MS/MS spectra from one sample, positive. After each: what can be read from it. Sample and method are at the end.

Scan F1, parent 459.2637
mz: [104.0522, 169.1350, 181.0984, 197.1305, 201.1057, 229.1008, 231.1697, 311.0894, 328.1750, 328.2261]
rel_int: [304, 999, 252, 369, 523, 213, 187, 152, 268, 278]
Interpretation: Likely formula C21H38N4O5S ([M+H]+, ion C21H39N4O5S+). Likely class: Carboxylic acids and derivatives. A better scan would help confirm this. Estimated probability 0.85. tR 3.6 min.
Chance of each structure for C21H38N4O5S [M+H]+: CSCCC(N)C(=O)N1CCCC1C(=O)NC(C(=O)NC(CC(C)C)C(=O)O)C(C)C (in silico): 0.11; CCC(C)C(NC(=O)C(NC(=O)C1CCCN1C(=O)C(N)CCSC)C(C)C)C(=O)O (in silico): 0.07; none of these: 0.82

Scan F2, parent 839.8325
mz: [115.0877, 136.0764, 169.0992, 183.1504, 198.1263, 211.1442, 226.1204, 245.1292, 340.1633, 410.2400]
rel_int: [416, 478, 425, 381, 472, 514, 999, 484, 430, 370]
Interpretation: Fragments with one fitting formula: 115.0877 C5H11N2O+. No confident formula. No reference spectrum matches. tR 4.7 min.

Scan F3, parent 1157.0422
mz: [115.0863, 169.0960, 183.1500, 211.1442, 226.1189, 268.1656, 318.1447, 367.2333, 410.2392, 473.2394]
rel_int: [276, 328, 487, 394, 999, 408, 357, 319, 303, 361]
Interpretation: Fragments with one fitting formula: 115.0863 C5H11N2O+. No confident formula. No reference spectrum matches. tR 4.7 min.

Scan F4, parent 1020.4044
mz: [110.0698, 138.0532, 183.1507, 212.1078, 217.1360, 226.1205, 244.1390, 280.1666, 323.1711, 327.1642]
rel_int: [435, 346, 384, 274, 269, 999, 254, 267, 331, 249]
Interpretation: No confident formula. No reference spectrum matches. tR 5.1 min.

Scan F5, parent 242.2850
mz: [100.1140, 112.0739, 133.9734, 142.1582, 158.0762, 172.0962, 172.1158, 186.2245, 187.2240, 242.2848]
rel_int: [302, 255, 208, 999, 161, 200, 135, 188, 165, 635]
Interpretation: Tentatively Tetrabutylammonium, CCCC[N+](CCCC)(CCCC)CCCC (C16H36N, [M]+). Much of the strong signal is not assigned to this ion. tR 12.8 min.

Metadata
Species: Homo sapiens
MS platform: maXis
Material: breast milk
Method: RPLC positive mode, maXis impact HD
Project: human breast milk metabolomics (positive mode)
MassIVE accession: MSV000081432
